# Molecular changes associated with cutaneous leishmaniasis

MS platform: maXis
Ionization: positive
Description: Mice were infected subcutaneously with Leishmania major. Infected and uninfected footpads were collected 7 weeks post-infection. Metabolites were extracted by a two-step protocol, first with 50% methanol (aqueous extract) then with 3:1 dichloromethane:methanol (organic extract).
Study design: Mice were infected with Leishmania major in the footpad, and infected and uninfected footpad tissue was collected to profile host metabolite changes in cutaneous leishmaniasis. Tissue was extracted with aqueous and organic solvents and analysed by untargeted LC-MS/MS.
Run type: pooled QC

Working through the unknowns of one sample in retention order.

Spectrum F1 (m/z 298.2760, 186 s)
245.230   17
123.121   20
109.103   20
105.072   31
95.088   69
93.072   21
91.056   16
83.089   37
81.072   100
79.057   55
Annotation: Best ion formula, uncertain: C18H36NO2+. This scan alone may not settle the call. Some main peaks are unassigned, so the spectrum may be mixed.

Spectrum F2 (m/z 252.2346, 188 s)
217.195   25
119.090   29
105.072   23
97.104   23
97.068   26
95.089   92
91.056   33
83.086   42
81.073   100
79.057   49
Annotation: Best ion formula, uncertain: C16H30NO+. This scan alone may not settle the call. Some main peaks are unassigned, so the spectrum may be mixed.

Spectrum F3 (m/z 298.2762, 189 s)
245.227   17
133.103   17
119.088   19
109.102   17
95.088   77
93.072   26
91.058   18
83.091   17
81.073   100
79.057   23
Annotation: Best ion formula, uncertain: C18H36NO2+. This scan alone may not settle the call. Some main peaks are unassigned, so the spectrum may be mixed.

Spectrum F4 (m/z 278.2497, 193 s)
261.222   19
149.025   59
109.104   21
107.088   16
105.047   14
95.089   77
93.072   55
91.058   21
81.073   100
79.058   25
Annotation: Composition C18H32NO+; not identified further. Some main peaks are unassigned, so the spectrum may be mixed.

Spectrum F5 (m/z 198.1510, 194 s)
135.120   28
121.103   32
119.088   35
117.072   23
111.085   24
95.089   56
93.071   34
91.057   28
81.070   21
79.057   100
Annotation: Fragments with one fitting formula: 93.071 C7H9+, 81.070 C6H9+. No formula scored well. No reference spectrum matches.

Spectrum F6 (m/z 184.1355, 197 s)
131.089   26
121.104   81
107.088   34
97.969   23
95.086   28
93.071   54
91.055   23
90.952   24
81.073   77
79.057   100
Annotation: Precursor loses C3H9NO2 to 93.071. Fragments with one fitting formula: 95.086 C7H11+, 93.071 C7H9+. No formula scored well. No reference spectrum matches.

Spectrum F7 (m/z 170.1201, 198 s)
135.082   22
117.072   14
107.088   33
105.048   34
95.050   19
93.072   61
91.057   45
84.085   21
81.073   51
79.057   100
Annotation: Precursor loses H2O + NH3 to 135.082, C3H9NO2 to 79.057. No formula scored well. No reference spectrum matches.

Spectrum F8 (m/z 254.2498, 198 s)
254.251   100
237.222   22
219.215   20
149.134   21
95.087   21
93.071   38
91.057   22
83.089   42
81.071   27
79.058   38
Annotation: Ion C16H32NO+, likely [M+H]+ of C16H31NO; structure open.

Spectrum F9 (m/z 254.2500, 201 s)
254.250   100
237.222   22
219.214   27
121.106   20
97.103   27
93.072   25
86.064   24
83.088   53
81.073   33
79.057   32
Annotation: Composition C16H32NO+; not identified further. Some main peaks are unassigned, so the spectrum may be mixed.

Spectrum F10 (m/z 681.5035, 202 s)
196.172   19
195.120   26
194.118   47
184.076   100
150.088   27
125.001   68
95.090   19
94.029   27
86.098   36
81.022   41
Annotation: No formula scored well. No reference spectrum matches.

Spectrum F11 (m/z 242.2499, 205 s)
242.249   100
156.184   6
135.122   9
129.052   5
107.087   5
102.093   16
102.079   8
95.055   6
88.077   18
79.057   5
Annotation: Fragments with one fitting formula: 88.077 C4H10NO+. No formula scored well. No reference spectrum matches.

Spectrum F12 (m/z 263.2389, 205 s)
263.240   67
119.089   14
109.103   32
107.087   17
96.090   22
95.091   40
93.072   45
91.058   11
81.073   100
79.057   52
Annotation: Composition C18H31O+; not identified further. Some main peaks are unassigned, so the spectrum may be mixed.

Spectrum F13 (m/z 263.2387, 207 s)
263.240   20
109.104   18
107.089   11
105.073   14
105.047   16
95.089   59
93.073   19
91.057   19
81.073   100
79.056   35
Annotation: Composition C18H31O+; not identified further. Some main peaks are unassigned, so the spectrum may be mixed.

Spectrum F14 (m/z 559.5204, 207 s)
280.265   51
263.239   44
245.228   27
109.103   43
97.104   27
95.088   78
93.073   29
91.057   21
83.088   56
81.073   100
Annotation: Best ion formula, uncertain: C36H67N2O2+. This ion alone may not settle the call. Some main peaks are unassigned, so the spectrum may be mixed.

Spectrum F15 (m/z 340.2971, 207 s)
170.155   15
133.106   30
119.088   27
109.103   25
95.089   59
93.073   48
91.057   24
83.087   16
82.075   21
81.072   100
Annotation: Fragments with one fitting formula: 83.087 C6H11+. No formula scored well. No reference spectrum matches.

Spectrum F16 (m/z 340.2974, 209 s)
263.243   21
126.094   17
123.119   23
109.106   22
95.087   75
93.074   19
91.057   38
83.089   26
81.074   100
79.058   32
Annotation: Fragments with one fitting formula: 95.087 C7H11+. No formula scored well. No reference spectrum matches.

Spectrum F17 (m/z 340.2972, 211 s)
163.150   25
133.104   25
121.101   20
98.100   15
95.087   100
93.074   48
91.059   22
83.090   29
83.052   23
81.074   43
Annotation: Fragments with one fitting formula: 121.101 C9H13+. No formula scored well. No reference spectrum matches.

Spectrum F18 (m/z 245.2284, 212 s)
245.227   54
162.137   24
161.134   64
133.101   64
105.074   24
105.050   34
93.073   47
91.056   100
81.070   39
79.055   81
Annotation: Fragments with one fitting formula: 133.101 C10H13+, 81.070 C6H9+, 79.055 C6H7+. No formula scored well. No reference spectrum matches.

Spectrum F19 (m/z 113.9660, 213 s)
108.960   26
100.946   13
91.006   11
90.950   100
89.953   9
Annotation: Reads as inorganic or metal-containing ion. This scan alone may not settle the call.

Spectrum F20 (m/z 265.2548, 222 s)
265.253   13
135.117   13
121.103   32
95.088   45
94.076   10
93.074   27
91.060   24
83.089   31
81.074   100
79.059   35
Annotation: Composition C18H33O+; not identified further. Some main peaks are unassigned, so the spectrum may be mixed.

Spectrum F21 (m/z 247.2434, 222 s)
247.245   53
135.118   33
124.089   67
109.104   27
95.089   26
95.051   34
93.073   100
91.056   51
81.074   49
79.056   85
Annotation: Fragments with one fitting formula: 135.118 C10H15+. No formula scored well. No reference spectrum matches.

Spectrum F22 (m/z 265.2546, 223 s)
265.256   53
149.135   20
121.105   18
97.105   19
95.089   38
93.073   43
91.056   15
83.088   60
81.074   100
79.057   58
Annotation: No formula scored well. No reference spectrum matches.

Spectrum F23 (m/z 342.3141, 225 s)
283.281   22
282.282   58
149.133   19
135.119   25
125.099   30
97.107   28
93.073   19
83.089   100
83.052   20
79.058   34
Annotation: Fragments with one fitting formula: 149.133 C11H17+. No formula scored well. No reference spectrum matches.

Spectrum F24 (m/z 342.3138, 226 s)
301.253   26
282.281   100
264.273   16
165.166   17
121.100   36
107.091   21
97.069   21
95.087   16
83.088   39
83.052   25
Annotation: No formula scored well. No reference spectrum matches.

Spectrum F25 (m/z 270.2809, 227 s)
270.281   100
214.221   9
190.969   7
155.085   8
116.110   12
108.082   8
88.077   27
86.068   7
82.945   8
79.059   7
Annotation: No formula scored well. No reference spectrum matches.

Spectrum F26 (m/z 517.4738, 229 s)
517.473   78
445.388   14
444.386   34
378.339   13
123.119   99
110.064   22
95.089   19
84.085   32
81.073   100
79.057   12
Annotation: Best ion formula, uncertain: C33H61N2O2+. Some main peaks are unassigned, so the spectrum may be mixed.

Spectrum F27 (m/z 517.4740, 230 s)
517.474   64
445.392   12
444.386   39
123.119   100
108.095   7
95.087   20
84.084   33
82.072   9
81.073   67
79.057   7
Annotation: Best ion formula, uncertain: C33H61N2O2+. Some main peaks are unassigned, so the spectrum may be mixed.

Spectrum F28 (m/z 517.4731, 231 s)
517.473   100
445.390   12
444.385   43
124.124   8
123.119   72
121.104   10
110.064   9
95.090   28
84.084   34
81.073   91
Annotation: Best ion formula, uncertain: C33H61N2O2+. Some main peaks are unassigned, so the spectrum may be mixed.

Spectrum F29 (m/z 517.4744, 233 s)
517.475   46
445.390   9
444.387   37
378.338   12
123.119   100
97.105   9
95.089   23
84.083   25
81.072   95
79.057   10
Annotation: Best ion formula, uncertain: C33H61N2O2+. Some main peaks are unassigned, so the spectrum may be mixed.

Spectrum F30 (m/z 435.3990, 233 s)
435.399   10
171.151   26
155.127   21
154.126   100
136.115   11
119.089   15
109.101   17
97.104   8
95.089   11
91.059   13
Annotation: Fragments with one fitting formula: 171.151 C9H19N2O+, 109.101 C8H13+. No formula scored well. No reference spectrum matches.
